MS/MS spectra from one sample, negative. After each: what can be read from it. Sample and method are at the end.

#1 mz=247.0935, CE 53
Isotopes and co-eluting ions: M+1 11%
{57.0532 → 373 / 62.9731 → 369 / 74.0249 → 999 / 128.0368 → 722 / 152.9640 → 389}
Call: Likely formula C9H16N2O6 ([M-H]-, ion C9H15N2O6-). Retention 12.3 min.

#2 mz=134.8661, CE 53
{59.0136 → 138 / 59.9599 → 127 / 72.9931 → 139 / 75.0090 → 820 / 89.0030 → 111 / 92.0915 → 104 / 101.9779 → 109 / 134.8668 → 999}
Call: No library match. No formula scored well. The spectrum may be mixed. Retention 12.5 min.

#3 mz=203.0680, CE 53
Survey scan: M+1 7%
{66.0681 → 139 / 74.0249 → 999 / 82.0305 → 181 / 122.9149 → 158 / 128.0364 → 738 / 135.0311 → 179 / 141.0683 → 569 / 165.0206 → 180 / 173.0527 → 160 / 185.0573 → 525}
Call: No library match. No formula scored well. Precursor loses H2O to 185.0573, C2H5NO2 to 128.0364, C5H7NO3 to 74.0249. Retention 12.6 min.

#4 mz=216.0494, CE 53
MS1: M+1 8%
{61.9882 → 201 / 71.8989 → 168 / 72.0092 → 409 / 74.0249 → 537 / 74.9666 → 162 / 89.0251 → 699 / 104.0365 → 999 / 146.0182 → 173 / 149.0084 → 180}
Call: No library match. No formula scored well. Retention 12.3 min.

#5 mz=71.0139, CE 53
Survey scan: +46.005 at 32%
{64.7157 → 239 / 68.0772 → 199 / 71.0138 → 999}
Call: Tentative composition C3H3O2-. This ion alone may not settle the call. Retention 12.4 min.

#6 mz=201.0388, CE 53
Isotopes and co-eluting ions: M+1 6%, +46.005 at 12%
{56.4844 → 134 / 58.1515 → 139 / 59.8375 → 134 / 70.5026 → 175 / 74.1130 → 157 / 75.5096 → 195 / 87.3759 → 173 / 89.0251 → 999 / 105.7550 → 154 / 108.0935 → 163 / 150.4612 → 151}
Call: Tentative composition C7H6N4NaO2-. This ion alone may not settle the call. Some main peaks are unassigned, so the spectrum may be mixed. Retention 12.4 min.

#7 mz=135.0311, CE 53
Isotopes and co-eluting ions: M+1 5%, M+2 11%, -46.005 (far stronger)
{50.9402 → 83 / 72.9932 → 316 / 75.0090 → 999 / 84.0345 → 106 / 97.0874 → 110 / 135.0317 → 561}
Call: Tentative composition C5H3N4O-. Some main peaks are unassigned, so the spectrum may be mixed. Retention 12.5 min.

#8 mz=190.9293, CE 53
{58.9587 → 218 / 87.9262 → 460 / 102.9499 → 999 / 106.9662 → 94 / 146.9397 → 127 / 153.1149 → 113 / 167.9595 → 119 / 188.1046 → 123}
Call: Likely inorganic or metal-containing ion. Confidence 0.80. Retention 12.4 min.

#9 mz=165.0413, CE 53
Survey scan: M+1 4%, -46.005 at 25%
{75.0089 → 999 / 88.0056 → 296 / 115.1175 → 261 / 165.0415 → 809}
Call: Tentative composition C6H5N4O2-. Retention 12.6 min.

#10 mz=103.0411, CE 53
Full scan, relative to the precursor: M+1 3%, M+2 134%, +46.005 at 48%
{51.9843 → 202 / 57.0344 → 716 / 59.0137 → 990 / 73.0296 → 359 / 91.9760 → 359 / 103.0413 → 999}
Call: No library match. No formula scored well. Retention 12.3 min.

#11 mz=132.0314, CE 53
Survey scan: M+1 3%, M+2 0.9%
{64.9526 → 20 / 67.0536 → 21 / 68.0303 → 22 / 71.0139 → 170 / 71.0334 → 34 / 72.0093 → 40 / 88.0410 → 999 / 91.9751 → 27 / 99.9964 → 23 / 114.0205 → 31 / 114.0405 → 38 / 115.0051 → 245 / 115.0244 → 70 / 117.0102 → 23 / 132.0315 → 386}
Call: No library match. No formula scored well. Precursor loses NH3 to 115.0051, CO2 to 88.0410. Retention 12.3 min.

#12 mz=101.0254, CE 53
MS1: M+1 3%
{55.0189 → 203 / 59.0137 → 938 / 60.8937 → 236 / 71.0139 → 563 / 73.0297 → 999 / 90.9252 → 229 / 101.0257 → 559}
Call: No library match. No formula scored well. Retention 12.6 min.

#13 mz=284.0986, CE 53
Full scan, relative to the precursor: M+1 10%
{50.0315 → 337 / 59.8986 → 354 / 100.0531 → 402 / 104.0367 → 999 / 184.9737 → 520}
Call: Tentative composition C9H18NO9-. A better scan would help confirm this. Retention 12.3 min.

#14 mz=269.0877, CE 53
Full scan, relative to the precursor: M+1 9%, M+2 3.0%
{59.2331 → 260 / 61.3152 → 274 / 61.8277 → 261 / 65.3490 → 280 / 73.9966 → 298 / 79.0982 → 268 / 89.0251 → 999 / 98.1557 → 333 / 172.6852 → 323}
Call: Tentative composition C9H17O9-. A better scan would help confirm this. Some main peaks are unassigned, so the spectrum may be mixed. Retention 12.4 min.

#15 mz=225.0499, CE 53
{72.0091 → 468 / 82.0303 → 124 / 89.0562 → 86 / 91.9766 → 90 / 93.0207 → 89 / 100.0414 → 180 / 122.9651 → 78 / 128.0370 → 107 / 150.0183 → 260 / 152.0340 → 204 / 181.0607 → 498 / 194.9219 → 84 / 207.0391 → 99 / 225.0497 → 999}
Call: Tentative composition C7H10N2NaO5-. This ion alone may not settle the call. Confidence 0.59. The spectrum may be mixed. Retention 12.6 min.
Peaks: 72.0091 = C2H2NO2- | 82.0303 = C4H4NO- | 100.0414 = C4H6NO2- | 150.0183 = C5H5NNaO3- loss of C2H5NO2 | 152.0340 = C5H7NNaO3- loss of C2H3NO2 | 181.0607 = C6H10N2NaO3- loss of CO2 | 207.0391 = C7H8N2NaO4- loss of H2O | 225.0497 = precursor

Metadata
Source: Rattus norvegicus
Acquired on: Thermo Q Exactive Orbitrap
Study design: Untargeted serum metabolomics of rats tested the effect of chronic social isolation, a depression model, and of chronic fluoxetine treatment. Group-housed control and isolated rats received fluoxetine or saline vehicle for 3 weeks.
Treatment: fluoxetine
Material: serum
Health: control (group housed)
Dose: 15 mg/kg/day
Time: 3 weeks treatment
Dataset: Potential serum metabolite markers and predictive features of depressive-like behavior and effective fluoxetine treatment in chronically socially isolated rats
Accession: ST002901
